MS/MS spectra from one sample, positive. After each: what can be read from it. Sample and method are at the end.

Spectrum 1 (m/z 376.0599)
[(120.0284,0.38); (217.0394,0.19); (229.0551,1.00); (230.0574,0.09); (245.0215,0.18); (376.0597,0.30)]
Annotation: Ranked ion formulas (unconfirmed): C16H14N3O6S+ (score 0.59, explains 96%). If right, neutral C16H13N3O6S, [M+H]+. If C16H14N3O6S+: fragment formulas: 245.0215 C8H9N2O5S+, 120.0284 C3H6NO4+. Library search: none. Retention 2.6 min.

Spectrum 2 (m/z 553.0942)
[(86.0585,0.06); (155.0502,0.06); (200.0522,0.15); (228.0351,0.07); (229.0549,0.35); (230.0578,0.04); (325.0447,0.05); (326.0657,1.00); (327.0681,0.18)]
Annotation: Fragments with one fitting formula: 86.0585 C4H8NO+. Ranked ion formulas (unconfirmed): C14H27N4O15P2+ (score 0.15, explains 100%). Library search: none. Retention 2.6 min.

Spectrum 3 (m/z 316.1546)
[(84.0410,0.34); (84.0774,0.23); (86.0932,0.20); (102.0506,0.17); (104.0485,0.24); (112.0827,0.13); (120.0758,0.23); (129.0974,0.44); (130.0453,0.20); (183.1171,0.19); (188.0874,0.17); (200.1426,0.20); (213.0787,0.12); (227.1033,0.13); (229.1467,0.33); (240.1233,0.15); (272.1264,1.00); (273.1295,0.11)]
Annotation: Fragments with one fitting formula: 104.0485 C7H6N+. No confident formula. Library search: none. Retention 2.3 min.

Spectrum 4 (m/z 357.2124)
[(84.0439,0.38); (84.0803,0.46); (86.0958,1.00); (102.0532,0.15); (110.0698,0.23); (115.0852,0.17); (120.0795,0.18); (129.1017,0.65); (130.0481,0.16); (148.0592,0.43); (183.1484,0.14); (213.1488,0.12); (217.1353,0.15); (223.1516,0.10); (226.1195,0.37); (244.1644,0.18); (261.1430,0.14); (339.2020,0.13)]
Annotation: C16H29N4O5+; most likely C16H28N4O5 as [M+H]+. No structure assigned. Retention 2.3 min.
Peaks: 84.0439: C4H6NO+; 84.0803: C5H10N+; 86.0958: C5H12N+; 110.0698: C5H8N3+; 115.0852: C5H11N2O+; 120.0795: C8H10N+; 129.1017: C6H13N2O+; 148.0592: C5H10NO4+; 183.1484: C10H19N2O+ (loss of C6H10N2O4); 213.1488: C12H21O3+ (loss of C4H8N4O2); 244.1644: C11H22N3O3+ (loss of C5H7NO2); 261.1430: C11H21N2O5+ (loss of C5H8N2); 339.2020: C16H27N4O4+ (loss of H2O)

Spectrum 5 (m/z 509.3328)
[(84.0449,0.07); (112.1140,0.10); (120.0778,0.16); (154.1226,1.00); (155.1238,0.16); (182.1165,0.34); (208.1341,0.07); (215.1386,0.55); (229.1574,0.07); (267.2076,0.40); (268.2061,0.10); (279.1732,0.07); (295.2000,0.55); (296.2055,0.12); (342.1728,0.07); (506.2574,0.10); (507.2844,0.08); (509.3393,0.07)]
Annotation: Fragments with one fitting formula: 154.1226 C9H16NO+, 84.0449 C4H6NO+. No confident formula. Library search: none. Retention 3.2 min.

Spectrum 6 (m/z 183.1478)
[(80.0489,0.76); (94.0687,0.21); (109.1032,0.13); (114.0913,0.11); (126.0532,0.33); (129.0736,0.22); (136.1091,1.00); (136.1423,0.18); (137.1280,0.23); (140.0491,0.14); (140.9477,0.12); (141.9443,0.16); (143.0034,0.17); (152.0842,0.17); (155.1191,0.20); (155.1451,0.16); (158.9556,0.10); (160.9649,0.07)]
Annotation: Tentative composition C10H19N2O+. May be an in-source fragment. Retention 3.3 min.

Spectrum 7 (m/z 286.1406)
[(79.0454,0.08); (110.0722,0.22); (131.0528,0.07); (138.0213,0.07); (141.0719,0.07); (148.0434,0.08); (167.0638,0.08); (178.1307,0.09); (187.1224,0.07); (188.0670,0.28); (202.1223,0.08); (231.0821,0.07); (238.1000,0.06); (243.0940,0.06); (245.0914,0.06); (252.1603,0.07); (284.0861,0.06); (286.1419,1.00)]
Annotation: Ion formula C15H21NNaO3+; adduct and structure open. This ion alone may not settle the call. Retention 3.3 min.

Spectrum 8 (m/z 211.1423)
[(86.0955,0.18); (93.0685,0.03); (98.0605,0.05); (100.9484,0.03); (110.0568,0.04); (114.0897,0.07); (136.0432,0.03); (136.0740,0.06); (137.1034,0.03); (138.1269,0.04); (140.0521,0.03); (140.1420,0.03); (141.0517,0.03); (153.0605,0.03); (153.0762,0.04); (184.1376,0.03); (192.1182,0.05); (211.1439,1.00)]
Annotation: Ion formula C11H19N2O2+; adduct and structure open. This scan alone may not settle the call. Retention 3.2 min.

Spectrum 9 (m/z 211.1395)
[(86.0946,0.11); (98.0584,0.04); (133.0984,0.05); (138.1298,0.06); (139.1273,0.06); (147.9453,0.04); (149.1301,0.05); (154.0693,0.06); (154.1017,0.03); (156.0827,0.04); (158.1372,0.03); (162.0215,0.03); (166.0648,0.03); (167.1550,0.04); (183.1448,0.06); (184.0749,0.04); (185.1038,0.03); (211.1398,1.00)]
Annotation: Precursor loses CO to 183.1448. No confident formula. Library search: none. Retention 3.2 min.

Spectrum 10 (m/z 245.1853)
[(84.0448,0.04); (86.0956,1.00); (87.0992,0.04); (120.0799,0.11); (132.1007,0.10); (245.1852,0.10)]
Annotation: [M+H]+ of C12H24N2O3; probably H-Ile-Leu-OH, CCC(C)C(N)C(=O)NC(CC(C)C)C(=O)O or a near isomer. Retention 2.2 min.
Peaks: 84.0448: C4H6NO+ (loss of C8H19NO2); 86.0956: C5H12N+ (loss of C7H13NO3); 120.0799: C8H10N+ (loss of C4H15NO3); 132.1007: C6H14NO2+ (loss of C6H11NO); 245.1852: precursor
Structure candidates for C12H24N2O3 [M+H]+, most likely first: Leucylleucine, CC(C)CC(N)C(=O)NC(CC(C)C)C(=O)O (0.30); H-Leu-Ile-OH, CCC(C)C(NC(=O)C(N)CC(C)C)C(=O)O (0.08); H-Ile-Leu-OH, CCC(C)C(N)C(=O)NC(CC(C)C)C(=O)O (0.06); Isoleucylisoleucine, CCC(C)C(N)C(=O)NC(C(=O)O)C(C)CC (0.04); not listed (0.52)

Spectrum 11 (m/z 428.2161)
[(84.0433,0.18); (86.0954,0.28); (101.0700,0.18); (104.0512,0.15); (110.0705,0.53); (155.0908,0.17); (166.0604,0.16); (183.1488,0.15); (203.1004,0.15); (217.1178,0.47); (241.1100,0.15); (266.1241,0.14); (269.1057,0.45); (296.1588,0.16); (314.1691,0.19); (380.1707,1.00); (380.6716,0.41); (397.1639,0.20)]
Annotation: Fragments with one fitting formula: 101.0700 C4H9N2O+, 86.0954 C5H12N+. Possible markers: 86.0954 (leucine or isoleucine immonium). No confident formula. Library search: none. Retention 2.3 min.

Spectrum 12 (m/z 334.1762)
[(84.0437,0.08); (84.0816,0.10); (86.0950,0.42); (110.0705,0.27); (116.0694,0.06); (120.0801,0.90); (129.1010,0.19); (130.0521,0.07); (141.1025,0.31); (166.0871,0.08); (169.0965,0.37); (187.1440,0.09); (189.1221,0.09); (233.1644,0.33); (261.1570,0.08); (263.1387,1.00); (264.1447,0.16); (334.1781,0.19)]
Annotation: [M+H]+ of C17H23N3O4; probably Ala-Pro-Phe, CC(N)C(=O)N1CCCC1C(=O)NC(Cc1ccccc1)C(=O)O or a near isomer. Retention 2.2 min.
Peaks: 84.0437: C4H6NO+; 84.0816: C5H10N+; 86.0950: C5H12N+; 110.0705: C5H8N3+; 116.0694: C5H10NO2+; 120.0801: C8H10N+; 129.1010: C6H13N2O+; 141.1025: C7H13N2O+ (loss of C10H11NO3); 169.0965: C8H13N2O2+ (loss of C9H11NO2); 187.1440: C9H19N2O2+ (loss of C8H5NO2); 189.1221: C8H17N2O3+ (loss of C9H7NO); 233.1644: C14H21N2O+ (loss of C3H3NO3); 261.1570: C15H21N2O2+ (loss of C2H3NO2); 263.1387: C14H19N2O3+ (loss of C3H5NO); 334.1781: precursor
Structure candidates for C17H23N3O4 [M+H]+, most likely first: Ala-Pro-Phe, CC(N)C(=O)N1CCCC1C(=O)NC(Cc1ccccc1)C(=O)O (0.71); not listed (0.29)

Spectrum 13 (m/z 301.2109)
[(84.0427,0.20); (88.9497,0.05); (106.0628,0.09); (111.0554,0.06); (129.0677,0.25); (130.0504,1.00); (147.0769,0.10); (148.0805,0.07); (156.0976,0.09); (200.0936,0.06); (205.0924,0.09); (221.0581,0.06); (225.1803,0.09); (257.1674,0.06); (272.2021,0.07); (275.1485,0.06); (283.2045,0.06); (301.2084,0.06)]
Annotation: Tentatively Gln-C10:0, CCCCCCCCCC(=O)NC(CCC(N)=O)C(=O)O or a related isomer (C15H28N2O4, [M+H]+). Class: Carboxylic acids and derivatives. Retention 3.2 min.
Peaks: 111.0554: C5H7N2O+ (loss of C10H22O3); 130.0504: C5H8NO3+ (loss of C10H21NO); 147.0769: C5H11N2O3+ (loss of C10H18O); 301.2084: precursor
Structure candidates for C15H28N2O4 [M+H]+, most likely first: Gln-C10:0, CCCCCCCCCC(=O)NC(CCC(N)=O)C(=O)O (0.31); not listed (0.69)

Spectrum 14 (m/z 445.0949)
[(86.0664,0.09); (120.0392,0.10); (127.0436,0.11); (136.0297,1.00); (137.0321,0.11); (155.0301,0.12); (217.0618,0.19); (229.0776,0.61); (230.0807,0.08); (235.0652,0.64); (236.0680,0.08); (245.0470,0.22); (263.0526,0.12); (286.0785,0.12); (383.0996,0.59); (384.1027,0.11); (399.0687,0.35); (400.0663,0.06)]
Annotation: Tentative composition C26H13N4O4+. May be an in-source fragment. Retention 2.8 min.

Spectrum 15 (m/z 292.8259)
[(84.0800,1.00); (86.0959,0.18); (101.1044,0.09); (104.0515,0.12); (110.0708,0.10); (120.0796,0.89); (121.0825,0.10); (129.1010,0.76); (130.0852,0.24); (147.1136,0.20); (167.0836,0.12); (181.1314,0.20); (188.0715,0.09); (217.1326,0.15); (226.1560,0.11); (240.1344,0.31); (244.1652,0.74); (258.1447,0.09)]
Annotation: Fragments with one fitting formula: 86.0959 C5H12N+, 84.0800 C5H10N+. Possible markers: 86.0959 (leucine or isoleucine immonium), 84.0800 (lysine or pipecolate immonium). No confident formula. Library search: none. Retention 2.3 min.

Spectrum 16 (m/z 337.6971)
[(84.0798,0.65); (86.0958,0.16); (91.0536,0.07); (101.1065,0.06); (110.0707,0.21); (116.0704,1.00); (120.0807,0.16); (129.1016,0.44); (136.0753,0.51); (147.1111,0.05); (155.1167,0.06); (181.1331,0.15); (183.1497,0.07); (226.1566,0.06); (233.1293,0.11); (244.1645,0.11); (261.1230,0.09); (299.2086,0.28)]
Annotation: Fragments with one fitting formula: 120.0807 C8H10N+, 116.0704 C5H10NO2+, 101.1065 C5H13N2+, 91.0536 C7H7+, 86.0958 C5H12N+, 84.0798 C5H10N+. Possible markers: 120.0807 (phenylalanine immonium), 86.0958 (leucine or isoleucine immonium), 84.0798 (lysine or pipecolate immonium). No confident formula. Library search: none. Retention 2.3 min.

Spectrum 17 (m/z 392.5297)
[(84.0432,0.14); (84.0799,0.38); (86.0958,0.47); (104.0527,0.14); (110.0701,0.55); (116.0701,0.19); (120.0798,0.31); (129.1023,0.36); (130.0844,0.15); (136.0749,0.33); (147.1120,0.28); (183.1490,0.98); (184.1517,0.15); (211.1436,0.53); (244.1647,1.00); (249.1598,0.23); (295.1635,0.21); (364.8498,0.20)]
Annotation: Fragments with one fitting formula: 129.1023 C6H13N2O+, 120.0798 C8H10N+, 116.0701 C5H10NO2+, 86.0958 C5H12N+, 84.0799 C5H10N+. Possible markers: 120.0798 (phenylalanine immonium), 86.0958 (leucine or isoleucine immonium), 84.0799 (lysine or pipecolate immonium). No confident formula. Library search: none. Retention 2.2 min.

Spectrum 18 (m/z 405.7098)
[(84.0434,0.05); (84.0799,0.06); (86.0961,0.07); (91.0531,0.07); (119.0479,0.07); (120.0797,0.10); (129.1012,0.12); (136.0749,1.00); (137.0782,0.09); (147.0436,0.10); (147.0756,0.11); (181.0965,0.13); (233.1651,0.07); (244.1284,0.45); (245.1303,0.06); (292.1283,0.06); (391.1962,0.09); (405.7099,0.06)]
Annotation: Fragments with one fitting formula: 120.0797 C8H10N+, 86.0961 C5H12N+, 84.0799 C5H10N+. No confident formula. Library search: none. Retention 2.2 min.

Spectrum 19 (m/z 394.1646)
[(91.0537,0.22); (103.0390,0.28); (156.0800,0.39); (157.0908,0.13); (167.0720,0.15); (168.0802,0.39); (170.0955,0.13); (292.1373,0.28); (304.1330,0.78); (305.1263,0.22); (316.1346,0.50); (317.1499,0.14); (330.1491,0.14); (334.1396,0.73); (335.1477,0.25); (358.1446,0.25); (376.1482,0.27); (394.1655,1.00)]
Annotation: Tentative composition C23H24NO5+. Retention 3.2 min.
Peaks: 91.0537: C7H7+; 103.0390: C4H7O3+; 156.0800: C11H10N+; 167.0720: C12H9N+•; 168.0802: C12H10N+; 170.0955: C12H12N+; 304.1330: C20H18NO2+ (loss of C3H6O3); 305.1263: C16H19NO5+•; 317.1499: C22H21O2+ (loss of CH3NO3); 330.1491: C22H20NO2+ (loss of CH2O2 + H2O); 334.1396: C21H20NO3+ (loss of C2H4O2); 335.1477: C21H21NO3+•; 358.1446: C23H20NO3+ (loss of 2 H2O); 394.1655: precursor

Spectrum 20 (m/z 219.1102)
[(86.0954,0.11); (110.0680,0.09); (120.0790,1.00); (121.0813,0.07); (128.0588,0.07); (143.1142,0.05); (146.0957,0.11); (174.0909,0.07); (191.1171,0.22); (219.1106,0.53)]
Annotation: Fragments with one fitting formula: 146.0957 C10H12N+, 86.0954 C5H12N+. No confident formula. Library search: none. Retention 2.3 min.

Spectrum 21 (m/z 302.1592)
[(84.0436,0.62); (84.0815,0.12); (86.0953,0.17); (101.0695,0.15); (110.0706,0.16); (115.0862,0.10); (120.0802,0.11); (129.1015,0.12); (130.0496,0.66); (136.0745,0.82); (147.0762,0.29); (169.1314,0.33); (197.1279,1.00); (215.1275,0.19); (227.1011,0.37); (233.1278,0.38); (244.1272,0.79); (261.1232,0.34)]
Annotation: Fragments with one fitting formula: 130.0496 C5H8NO3+, 120.0802 C8H10N+, 115.0862 C5H11N2O+, 101.0695 C4H9N2O+, 86.0953 C5H12N+, 84.0815 C5H10N+, 84.0436 C4H6NO+. Possible markers: 86.0953 (leucine or isoleucine immonium), 84.0436 (glutamate or glutamine fragment). No confident formula. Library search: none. Retention 2.2 min.

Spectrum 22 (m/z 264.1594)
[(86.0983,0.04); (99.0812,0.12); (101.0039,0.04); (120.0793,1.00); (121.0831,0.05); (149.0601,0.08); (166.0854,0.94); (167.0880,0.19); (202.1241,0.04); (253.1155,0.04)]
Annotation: C15H22NO3+; most likely C15H21NO3 as [M+H]+. No structure assigned. This scan alone may not settle the call. Retention 3.3 min.
Peaks: 99.0812: C6H11O+ (loss of C9H11NO2); 120.0793: C8H10N+ (loss of C7H12O3); 149.0601: C9H9O2+ (loss of C6H13NO); 166.0854: C9H12NO2+ (loss of C6H10O)
Structure candidates for C15H21NO3 [M+H]+, most likely first: Phe-C6:0, CCCCCC(=O)NC(Cc1ccccc1)C(=O)O (0.25); 2-(4-methylpentanoylamino)-3-phenylpropanoic acid, CC(C)CCC(=O)NC(Cc1ccccc1)C(=O)O (0.06); not listed (0.69)

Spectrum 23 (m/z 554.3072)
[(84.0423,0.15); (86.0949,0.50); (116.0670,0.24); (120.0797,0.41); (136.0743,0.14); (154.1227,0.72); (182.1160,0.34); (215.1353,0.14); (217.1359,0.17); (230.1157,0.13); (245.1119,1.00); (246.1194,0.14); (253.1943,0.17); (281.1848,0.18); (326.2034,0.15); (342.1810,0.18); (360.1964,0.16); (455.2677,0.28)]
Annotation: Fragments with one fitting formula: 154.1227 C9H16NO+, 120.0797 C8H10N+, 86.0949 C5H12N+. Possible markers: 120.0797 (phenylalanine immonium), 86.0949 (leucine or isoleucine immonium). No confident formula. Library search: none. Retention 3.3 min.

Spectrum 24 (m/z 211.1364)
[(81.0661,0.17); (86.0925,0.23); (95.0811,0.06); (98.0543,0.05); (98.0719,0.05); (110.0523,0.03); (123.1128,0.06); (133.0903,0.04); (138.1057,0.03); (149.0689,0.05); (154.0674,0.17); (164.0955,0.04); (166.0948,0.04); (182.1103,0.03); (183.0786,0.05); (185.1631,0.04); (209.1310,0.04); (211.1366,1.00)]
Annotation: No confident formula. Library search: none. Retention 3.1 min.

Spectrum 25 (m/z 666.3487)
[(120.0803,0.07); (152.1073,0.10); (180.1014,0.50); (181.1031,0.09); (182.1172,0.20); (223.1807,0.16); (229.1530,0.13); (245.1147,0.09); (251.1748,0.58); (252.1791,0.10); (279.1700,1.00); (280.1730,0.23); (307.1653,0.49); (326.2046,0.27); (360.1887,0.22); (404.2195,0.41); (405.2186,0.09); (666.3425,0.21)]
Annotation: Tentative composition C35H48N5O8+. Retention 3.2 min.
Peaks: 120.0803: C8H10N+; 152.1073: C9H14NO+; 180.1014: C10H14NO2+; 182.1172: C10H16NO2+; 223.1807: C13H23N2O+; 229.1530: C11H21N2O3+; 251.1748: C14H23N2O2+; 279.1700: C15H23N2O3+; 307.1653: C16H23N2O4+; 326.2046: C16H28N3O4+; 404.2195: C26H30NO3+; 666.3425: precursor

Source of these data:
Organism listed for the study: Homo sapiens
Instrument: maXis
Preparation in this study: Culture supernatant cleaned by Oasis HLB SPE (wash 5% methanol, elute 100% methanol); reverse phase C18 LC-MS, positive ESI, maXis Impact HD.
This injection: medium: tryptic soy broth; extract: SPE, 100% methanol elution; method: C18 reverse phase, positive ESI, maXis Impact HD; strain: Clostridiales bacterium Strain 3 1 39B/D5; setting: anaerobic; material: culture supernatant
Dataset: HMP cultures full set
Tags: bacteria, cultures, gut
